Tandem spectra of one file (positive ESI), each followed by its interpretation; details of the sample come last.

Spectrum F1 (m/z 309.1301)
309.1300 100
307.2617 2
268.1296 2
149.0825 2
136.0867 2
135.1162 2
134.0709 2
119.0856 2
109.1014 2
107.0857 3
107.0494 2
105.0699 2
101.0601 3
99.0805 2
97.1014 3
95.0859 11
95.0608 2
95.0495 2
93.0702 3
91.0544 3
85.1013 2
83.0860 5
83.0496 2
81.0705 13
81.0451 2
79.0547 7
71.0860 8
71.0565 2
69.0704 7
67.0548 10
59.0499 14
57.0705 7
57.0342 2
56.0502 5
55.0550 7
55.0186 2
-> Best ion formula, uncertain: C14H22NaO6+. Another ion of the same compound would help confirm this. RT 5.3 min.
Peak formulas, by exact mass: 309.1300: C14H22NaO6+ (precursor) | 135.1162: C10H15+ | 119.0856: C9H11+ | 109.1014: C8H13+ | 107.0857: C8H11+ | 107.0494: C7H7O+ | 105.0699: C8H9+ | 101.0601: C5H9O2+ | 99.0805: C6H11O+ | 97.1014: C7H13+ | 95.0859: C7H11+ | 95.0495: C6H7O+ | 93.0702: C7H9+ | 91.0544: C7H7+ | 85.1013: C6H13+ | 83.0860: C6H11+ | 83.0496: C5H7O+ | 81.0705: C6H9+ | 79.0547: C6H7+ | 71.0860: C5H11+ | 69.0704: C5H9+ | 67.0548: C5H7+ | 59.0499: C3H7O+ | 57.0705: C4H9+ | 57.0342: C3H5O+ | 55.0550: C4H7+ | 55.0186: C3H3O+

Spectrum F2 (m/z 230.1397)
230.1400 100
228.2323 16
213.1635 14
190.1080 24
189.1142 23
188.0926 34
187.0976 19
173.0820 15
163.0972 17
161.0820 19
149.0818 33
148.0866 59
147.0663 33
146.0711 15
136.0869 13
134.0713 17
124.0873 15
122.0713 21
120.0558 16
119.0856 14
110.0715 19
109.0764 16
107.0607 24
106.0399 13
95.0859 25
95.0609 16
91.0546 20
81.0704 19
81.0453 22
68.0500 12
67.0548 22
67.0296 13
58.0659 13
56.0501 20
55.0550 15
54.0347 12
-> Best ion formula, uncertain: C12H16N5+. A better scan would help confirm this. RT 5.4 min.
Peak formulas, by exact mass: 230.1400: C12H16N5+ (precursor) | 189.1142: C10H13N4+ (C2H3N lost) | 188.0926: C9H10N5+ (C3H6 lost) | 187.0976: C10H11N4+ (C2H5N lost) | 173.0820: C9H9N4+ (C3H7N lost) | 161.0820: C8H9N4+ (C4H7N lost) | 149.0818: C7H9N4+ (C5H7N lost) | 148.0866: C8H10N3+ (C4H6N2 lost) | 147.0663: C7H7N4+ (C5H9N lost) | 146.0711: C8H8N3+ (C4H8N2 lost) | 136.0869: C7H10N3+ (C5H6N2 lost) | 134.0713: C7H8N3+ (C5H8N2 lost) | 124.0873: C6H10N3+ | 122.0713: C6H8N3+ | 120.0558: C6H6N3+ | 119.0856: C9H11+ | 110.0715: C5H8N3+ | 109.0764: C6H9N2+ | 107.0607: C6H7N2+ | 106.0399: C5H4N3+ | 95.0859: C7H11+ | 95.0609: C5H7N2+ | 91.0546: C7H7+ | 81.0704: C6H9+ | 81.0453: C4H5N2+ | 68.0500: C4H6N+ | 67.0548: C5H7+ | 67.0296: C3H3N2+ | 58.0659: C3H8N+ | 56.0501: C3H6N+ | 55.0550: C4H7+ | 54.0347: C3H4N+

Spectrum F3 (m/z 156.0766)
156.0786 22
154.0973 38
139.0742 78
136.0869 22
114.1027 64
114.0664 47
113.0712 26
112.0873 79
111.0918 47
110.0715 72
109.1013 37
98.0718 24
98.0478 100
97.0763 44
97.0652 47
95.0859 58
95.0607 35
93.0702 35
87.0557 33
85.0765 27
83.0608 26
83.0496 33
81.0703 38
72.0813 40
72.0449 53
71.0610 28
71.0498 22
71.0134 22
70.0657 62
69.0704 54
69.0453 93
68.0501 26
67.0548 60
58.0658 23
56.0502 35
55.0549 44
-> C6H10N3O2+; most likely C6H9N3O2 as [M+H]+. No structure assigned. RT 5.3 min.
Peak formulas, by exact mass: 156.0786: C6H10N3O2+ (precursor) | 139.0742: C6H9N3O+• | 114.0664: C4H8N3O+ (C2H2O lost) | 113.0712: C5H9N2O+ (HNCO lost) | 112.0873: C5H10N3+ (CO2 lost) | 110.0715: C5H8N3+ (CH2O2 lost) | 98.0718: C4H8N3+ (C2H2O2 lost) | 97.0763: C5H9N2+ (CHNO2 lost) | 95.0607: C5H7N2+ (CH3NO2 lost) | 87.0557: C3H7N2O+ (C3H3NO lost) | 85.0765: C4H9N2+ (C2HNO2 lost) | 83.0608: C4H7N2+ (C2H3NO2 lost) | 83.0496: C5H7O+ (CH3N3O lost) | 72.0813: C4H10N+ (C2N2O2 lost) | 72.0449: C3H6NO+ (C3H4N2O lost) | 71.0610: C3H7N2+ (C3H3NO2 lost) | 71.0498: C4H7O+ (C2H3N3O lost) | 71.0134: C3H3O2+ (C3H7N3 lost) | 70.0657: C4H8N+ (C2H2N2O2 lost) | 69.0704: C5H9+ (CHN3O2 lost) | 69.0453: C3H5N2+ (C3H5NO2 lost) | 68.0501: C4H6N+ (C2H4N2O2 lost) | 67.0548: C5H7+ (CH3N3O2 lost) | 58.0658: C3H8N+ (C3H2N2O2 lost) | 56.0502: C3H6N+ | 55.0549: C4H7+

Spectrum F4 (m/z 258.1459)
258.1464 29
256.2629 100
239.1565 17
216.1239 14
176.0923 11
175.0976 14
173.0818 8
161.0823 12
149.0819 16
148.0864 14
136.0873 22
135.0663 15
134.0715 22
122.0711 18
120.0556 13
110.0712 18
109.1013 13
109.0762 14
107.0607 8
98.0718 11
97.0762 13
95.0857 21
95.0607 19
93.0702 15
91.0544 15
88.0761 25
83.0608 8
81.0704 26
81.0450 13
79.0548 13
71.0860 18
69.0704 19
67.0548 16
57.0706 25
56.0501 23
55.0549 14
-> Best ion formula, uncertain: C12H16N7+. Another ion of the same compound would help confirm this. RT 5.4 min.
Peak formulas, by exact mass: 258.1464: C12H16N7+ (precursor) | 216.1239: C11H14N5+ (CH2N2 lost) | 175.0976: C9H11N4+ (C3H5N3 lost) | 173.0818: C9H9N4+ (C3H7N3 lost) | 161.0823: C8H9N4+ (C4H7N3 lost) | 149.0819: C7H9N4+ | 148.0864: C8H10N3+ | 136.0873: C7H10N3+ | 135.0663: C6H7N4+ | 134.0715: C7H8N3+ | 122.0711: C6H8N3+ | 120.0556: C6H6N3+ | 110.0712: C5H8N3+ | 109.0762: C6H9N2+ | 107.0607: C6H7N2+ | 98.0718: C4H8N3+ | 97.0762: C5H9N2+ | 95.0857: C7H11+ | 95.0607: C5H7N2+ | 93.0702: C7H9+ | 91.0544: C7H7+ | 83.0608: C4H7N2+ | 81.0704: C6H9+ | 81.0450: C4H5N2+ | 79.0548: C6H7+ | 71.0860: C5H11+ | 69.0704: C5H9+ | 67.0548: C5H7+ | 57.0706: C4H9+ | 56.0501: C3H6N+ | 55.0549: C4H7+

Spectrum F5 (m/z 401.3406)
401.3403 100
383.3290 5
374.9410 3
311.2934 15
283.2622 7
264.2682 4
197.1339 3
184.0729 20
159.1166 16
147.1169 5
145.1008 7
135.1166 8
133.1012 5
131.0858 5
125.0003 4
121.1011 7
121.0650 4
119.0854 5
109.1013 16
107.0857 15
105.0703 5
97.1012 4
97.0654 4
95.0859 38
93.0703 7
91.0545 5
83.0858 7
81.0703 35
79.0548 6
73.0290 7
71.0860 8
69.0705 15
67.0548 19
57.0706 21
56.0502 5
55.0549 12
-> Low-mass fragments fit 159.1166 C12H15+, 147.1169 C11H15+, 145.1008 C11H13+, 135.1166 C10H15+, 133.1012 C10H13+, 131.0858 C10H11+, 121.1011 C9H13+, 119.0854 C9H11+, 109.1013 C8H13+, 107.0857 C8H11+, 105.0703 C8H9+, 97.1012 C7H13+, 97.0654 C6H9O+, 95.0859 C7H11+, 93.0703 C7H9+, 91.0545 C7H7+, 83.0858 C6H11+, 81.0703 C6H9+, 79.0548 C6H7+, 73.0290 C3H5O2+, 71.0860 C5H11+, 69.0705 C5H9+, 67.0548 C5H7+, 57.0706 C4H9+, 56.0502 C3H6N+, 55.0549 C4H7+. RT 5.3 min.

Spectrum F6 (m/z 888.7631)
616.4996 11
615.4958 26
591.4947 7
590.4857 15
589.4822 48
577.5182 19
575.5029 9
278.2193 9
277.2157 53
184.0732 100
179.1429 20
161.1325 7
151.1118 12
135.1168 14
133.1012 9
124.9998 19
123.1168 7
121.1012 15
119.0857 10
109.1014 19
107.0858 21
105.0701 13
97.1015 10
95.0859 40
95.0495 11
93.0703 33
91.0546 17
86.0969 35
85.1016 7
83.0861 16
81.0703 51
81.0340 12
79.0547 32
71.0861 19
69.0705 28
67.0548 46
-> Low-mass fragments fit 161.1325 C12H17+, 135.1168 C10H15+, 133.1012 C10H13+, 123.1168 C9H15+, 121.1012 C9H13+, 119.0857 C9H11+, 109.1014 C8H13+, 107.0858 C8H11+, 105.0701 C8H9+, 97.1015 C7H13+, 95.0859 C7H11+, 95.0495 C6H7O+, 93.0703 C7H9+, 91.0546 C7H7+, 86.0969 C5H12N+, 85.1016 C6H13+, 83.0861 C6H11+, 81.0703 C6H9+, 81.0340 C5H5O+, 79.0547 C6H7+, 71.0861 C5H11+, 69.0705 C5H9+, 67.0548 C5H7+. RT 5.4 min.

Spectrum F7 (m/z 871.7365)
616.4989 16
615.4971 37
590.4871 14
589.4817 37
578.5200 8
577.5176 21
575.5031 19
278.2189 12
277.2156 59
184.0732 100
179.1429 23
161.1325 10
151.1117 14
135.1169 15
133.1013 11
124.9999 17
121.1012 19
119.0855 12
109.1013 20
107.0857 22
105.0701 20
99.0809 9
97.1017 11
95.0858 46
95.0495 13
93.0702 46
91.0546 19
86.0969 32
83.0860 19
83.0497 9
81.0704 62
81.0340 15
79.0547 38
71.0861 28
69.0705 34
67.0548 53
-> Low-mass fragments fit 161.1325 C12H17+, 135.1169 C10H15+, 133.1013 C10H13+, 121.1012 C9H13+, 119.0855 C9H11+, 109.1013 C8H13+, 107.0857 C8H11+, 105.0701 C8H9+, 99.0809 C6H11O+, 97.1017 C7H13+, 95.0858 C7H11+, 95.0495 C6H7O+, 93.0702 C7H9+, 91.0546 C7H7+, 86.0969 C5H12N+, 83.0860 C6H11+, 83.0497 C5H7O+, 81.0704 C6H9+, 81.0340 C5H5O+, 79.0547 C6H7+, 71.0861 C5H11+, 69.0705 C5H9+, 67.0548 C5H7+. RT 5.3 min.

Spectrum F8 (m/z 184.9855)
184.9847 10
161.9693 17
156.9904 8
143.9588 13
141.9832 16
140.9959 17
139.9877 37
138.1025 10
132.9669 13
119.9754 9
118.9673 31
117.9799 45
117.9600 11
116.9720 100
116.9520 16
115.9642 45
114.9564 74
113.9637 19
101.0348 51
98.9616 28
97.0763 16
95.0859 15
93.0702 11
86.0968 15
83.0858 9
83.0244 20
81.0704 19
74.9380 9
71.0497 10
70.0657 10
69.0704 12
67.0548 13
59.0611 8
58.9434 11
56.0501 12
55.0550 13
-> Reads as inorganic or metal-containing ion. A better scan would help confirm this. RT 5.3 min.

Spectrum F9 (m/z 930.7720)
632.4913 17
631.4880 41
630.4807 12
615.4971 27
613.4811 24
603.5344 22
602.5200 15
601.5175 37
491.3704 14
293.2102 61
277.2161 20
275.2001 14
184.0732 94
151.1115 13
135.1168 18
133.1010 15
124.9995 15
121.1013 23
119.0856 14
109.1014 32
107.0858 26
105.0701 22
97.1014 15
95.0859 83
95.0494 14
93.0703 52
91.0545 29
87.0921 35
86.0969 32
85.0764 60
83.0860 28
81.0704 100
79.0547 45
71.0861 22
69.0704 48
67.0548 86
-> Low-mass fragments fit 135.1168 C10H15+, 133.1010 C10H13+, 121.1013 C9H13+, 119.0856 C9H11+, 109.1014 C8H13+, 107.0858 C8H11+, 105.0701 C8H9+, 97.1014 C7H13+, 95.0859 C7H11+, 95.0494 C6H7O+, 93.0703 C7H9+, 91.0545 C7H7+, 87.0921 C4H11N2+, 86.0969 C5H12N+, 85.0764 C4H9N2+, 83.0860 C6H11+, 81.0704 C6H9+, 79.0547 C6H7+, 71.0861 C5H11+, 69.0704 C5H9+, 67.0548 C5H7+. RT 5.3 min.

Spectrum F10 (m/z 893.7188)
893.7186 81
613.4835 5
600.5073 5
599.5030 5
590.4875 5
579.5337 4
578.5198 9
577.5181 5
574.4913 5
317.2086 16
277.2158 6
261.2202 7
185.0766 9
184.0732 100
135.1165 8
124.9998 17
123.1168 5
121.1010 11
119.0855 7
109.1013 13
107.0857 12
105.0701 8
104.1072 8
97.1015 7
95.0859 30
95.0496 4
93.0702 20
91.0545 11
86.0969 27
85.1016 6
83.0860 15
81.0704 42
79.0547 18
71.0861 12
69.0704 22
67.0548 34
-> Low-mass fragments fit 135.1165 C10H15+, 121.1010 C9H13+, 119.0855 C9H11+, 109.1013 C8H13+, 107.0857 C8H11+, 105.0701 C8H9+, 104.1072 C5H14NO+, 97.1015 C7H13+, 95.0859 C7H11+, 93.0702 C7H9+, 91.0545 C7H7+, 86.0969 C5H12N+, 85.1016 C6H13+, 83.0860 C6H11+, 81.0704 C6H9+, 79.0547 C6H7+, 71.0861 C5H11+, 69.0704 C5H9+, 67.0548 C5H7+. RT 5.3 min.

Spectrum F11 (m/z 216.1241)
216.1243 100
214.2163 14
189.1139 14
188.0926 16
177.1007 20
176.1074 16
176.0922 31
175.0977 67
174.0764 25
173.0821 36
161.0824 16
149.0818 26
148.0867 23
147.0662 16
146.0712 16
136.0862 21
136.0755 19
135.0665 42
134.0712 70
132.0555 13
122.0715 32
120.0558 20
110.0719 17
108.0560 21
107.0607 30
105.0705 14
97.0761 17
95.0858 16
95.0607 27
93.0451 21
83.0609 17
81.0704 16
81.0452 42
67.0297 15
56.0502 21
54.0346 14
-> Composition C11H14N5+; not identified further. A better scan would help confirm this. RT 5.3 min.
Peak formulas, by exact mass: 216.1243: C11H14N5+ (precursor) | 189.1139: C10H13N4+ (HCN lost) | 188.0926: C9H10N5+ (C2H4 lost) | 175.0977: C9H11N4+ (C2H3N lost) | 173.0821: C9H9N4+ (C2H5N lost) | 161.0824: C8H9N4+ (C3H5N lost) | 149.0818: C7H9N4+ (C4H5N lost) | 148.0867: C8H10N3+ (C3H4N2 lost) | 147.0662: C7H7N4+ (C4H7N lost) | 146.0712: C8H8N3+ (C3H6N2 lost) | 135.0665: C6H7N4+ (C5H7N lost) | 134.0712: C7H8N3+ (C4H6N2 lost) | 132.0555: C7H6N3+ (C4H8N2 lost) | 122.0715: C6H8N3+ (C5H6N2 lost) | 120.0558: C6H6N3+ (C5H8N2 lost) | 110.0719: C5H8N3+ | 108.0560: C5H6N3+ | 107.0607: C6H7N2+ | 105.0705: C8H9+ | 97.0761: C5H9N2+ | 95.0858: C7H11+ | 95.0607: C5H7N2+ | 93.0451: C5H5N2+ | 83.0609: C4H7N2+ | 81.0704: C6H9+ | 81.0452: C4H5N2+ | 67.0297: C3H3N2+ | 56.0502: C3H6N+ | 54.0346: C3H4N+

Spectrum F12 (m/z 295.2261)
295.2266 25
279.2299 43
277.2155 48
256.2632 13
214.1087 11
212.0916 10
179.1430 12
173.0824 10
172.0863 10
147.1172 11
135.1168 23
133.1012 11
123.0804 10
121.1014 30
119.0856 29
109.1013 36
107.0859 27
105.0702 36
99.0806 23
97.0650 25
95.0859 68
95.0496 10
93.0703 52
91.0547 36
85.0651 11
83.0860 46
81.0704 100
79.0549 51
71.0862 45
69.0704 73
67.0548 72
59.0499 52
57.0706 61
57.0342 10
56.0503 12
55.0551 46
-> C18H31O3+; most likely C18H30O3 as [M+H]+. No structure assigned. Likely class: Fatty Acyls. RT 5.4 min.
Peak formulas, by exact mass: 295.2266: C18H31O3+ (precursor) | 179.1430: C12H19O+ | 147.1172: C11H15+ | 135.1168: C10H15+ | 133.1012: C10H13+ | 123.0804: C8H11O+ | 121.1014: C9H13+ | 119.0856: C9H11+ | 109.1013: C8H13+ | 107.0859: C8H11+ | 105.0702: C8H9+ | 99.0806: C6H11O+ | 97.0650: C6H9O+ | 95.0859: C7H11+ | 95.0496: C6H7O+ | 93.0703: C7H9+ | 91.0547: C7H7+ | 85.0651: C5H9O+ | 83.0860: C6H11+ | 81.0704: C6H9+ | 79.0549: C6H7+ | 71.0862: C5H11+ | 69.0704: C5H9+ | 67.0548: C5H7+ | 59.0499: C3H7O+ | 57.0706: C4H9+ | 57.0342: C3H5O+ | 55.0551: C4H7+

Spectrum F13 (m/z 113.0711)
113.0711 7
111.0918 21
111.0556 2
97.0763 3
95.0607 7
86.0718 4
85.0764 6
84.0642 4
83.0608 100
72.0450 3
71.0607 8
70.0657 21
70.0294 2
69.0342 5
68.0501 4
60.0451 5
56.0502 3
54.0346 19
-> C5H9N2O+; most likely C5H8N2O as [M+H]+. No structure assigned. RT 5.3 min.
Peak formulas, by exact mass: 113.0711: C5H9N2O+ (precursor) | 95.0607: C5H7N2+ (H2O lost) | 85.0764: C4H9N2+ (CO lost) | 83.0608: C4H7N2+ (CH2O lost) | 71.0607: C3H7N2+ (C2H2O lost) | 70.0657: C4H8N+ (HNCO lost) | 69.0342: C4H5O+ (CH4N2 lost) | 60.0451: C2H6NO+ (C3H3N lost) | 54.0346: C3H4N+ (C2H5NO lost)

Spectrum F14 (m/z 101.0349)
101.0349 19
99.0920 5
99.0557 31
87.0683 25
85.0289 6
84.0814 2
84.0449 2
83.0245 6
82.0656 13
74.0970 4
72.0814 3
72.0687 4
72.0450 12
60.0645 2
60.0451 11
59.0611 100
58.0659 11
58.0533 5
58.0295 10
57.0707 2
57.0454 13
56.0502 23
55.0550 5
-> C3H5N2O2+; most likely C3H4N2O2 as [M+H]+. No structure assigned. Much of the strong signal is not assigned to this ion. RT 5.3 min.

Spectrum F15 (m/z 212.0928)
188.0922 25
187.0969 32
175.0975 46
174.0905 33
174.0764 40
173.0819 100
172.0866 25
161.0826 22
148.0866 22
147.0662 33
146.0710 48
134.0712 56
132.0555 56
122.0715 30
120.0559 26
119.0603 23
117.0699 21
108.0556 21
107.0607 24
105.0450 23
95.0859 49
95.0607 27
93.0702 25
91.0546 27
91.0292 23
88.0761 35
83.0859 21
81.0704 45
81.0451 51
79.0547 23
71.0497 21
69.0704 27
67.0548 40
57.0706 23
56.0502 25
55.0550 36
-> Candidate ion formulas, none certain: C11H10N5+ (score 0.67, explains 75%). Top candidate: [M+H]+ of C11H9N5. Assuming C11H10N5+: main product ions: 173.0819 C9H9N4+, 172.0866 C10H10N3+, 147.0662 C7H7N4+, 146.0710 C8H8N3+, 134.0712 C7H8N3+, 132.0555 C7H6N3+, 120.0559 C6H6N3+, 119.0603 C7H7N2+, 108.0556 C5H6N3+, 107.0607 C6H7N2+, 105.0450 C6H5N2+, 95.0607 C5H7N2+, 91.0546 C7H7+, 91.0292 C5H3N2+, 81.0451 C4H5N2+, 79.0547 C6H7+, 67.0548 C5H7+, 56.0502 C3H6N+. RT 5.3 min.

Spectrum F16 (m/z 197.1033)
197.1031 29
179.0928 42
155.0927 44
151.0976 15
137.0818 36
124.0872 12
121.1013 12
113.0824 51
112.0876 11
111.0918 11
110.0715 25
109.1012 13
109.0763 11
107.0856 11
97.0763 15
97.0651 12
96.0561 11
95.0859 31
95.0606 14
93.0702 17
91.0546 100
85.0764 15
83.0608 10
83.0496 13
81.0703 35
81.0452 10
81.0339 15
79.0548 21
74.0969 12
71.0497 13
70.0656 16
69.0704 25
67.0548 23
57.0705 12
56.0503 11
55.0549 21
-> C8H13N4O2+; most likely C8H12N4O2 as [M+H]+. No structure assigned. A better scan would help confirm this. RT 5.3 min.
Peak formulas, by exact mass: 197.1031: C8H13N4O2+ (precursor) | 179.0928: C8H11N4O+ (H2O lost) | 155.0927: C6H11N4O+ (C2H2O lost) | 151.0976: C7H11N4+ (CH2O2 lost) | 137.0818: C6H9N4+ (C2H4O2 lost) | 124.0872: C6H10N3+ (C2H3NO2 lost) | 113.0824: C4H9N4+ (C4H4O2 lost) | 112.0876: C5H10N3+ (C3H3NO2 lost) | 111.0918: C6H11N2+ (C2H2N2O2 lost) | 110.0715: C5H8N3+ (C3H5NO2 lost) | 109.0763: C6H9N2+ (C2H4N2O2 lost) | 97.0763: C5H9N2+ | 97.0651: C6H9O+ | 96.0561: C4H6N3+ | 95.0606: C5H7N2+ | 85.0764: C4H9N2+ | 83.0608: C4H7N2+ | 83.0496: C5H7O+ | 81.0703: C6H9+ | 81.0452: C4H5N2+ | 81.0339: C5H5O+ | 79.0548: C6H7+ | 71.0497: C4H7O+ | 70.0656: C4H8N+ | 69.0704: C5H9+ | 67.0548: C5H7+ | 57.0705: C4H9+ | 56.0503: C3H6N+ | 55.0549: C4H7+

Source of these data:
Organism or sample type: Mus musculus
Mass spectrometer: Q Exactive
Study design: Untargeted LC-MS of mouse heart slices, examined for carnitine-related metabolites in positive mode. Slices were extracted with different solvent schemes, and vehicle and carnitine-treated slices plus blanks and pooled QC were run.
Sample metadata: latitude and longitude as deposited: 35.19 N, 97.44 W; extract: methanol-water (1:1); method: C8 column, positive mode, Q Exactive; material: heart slices
Project: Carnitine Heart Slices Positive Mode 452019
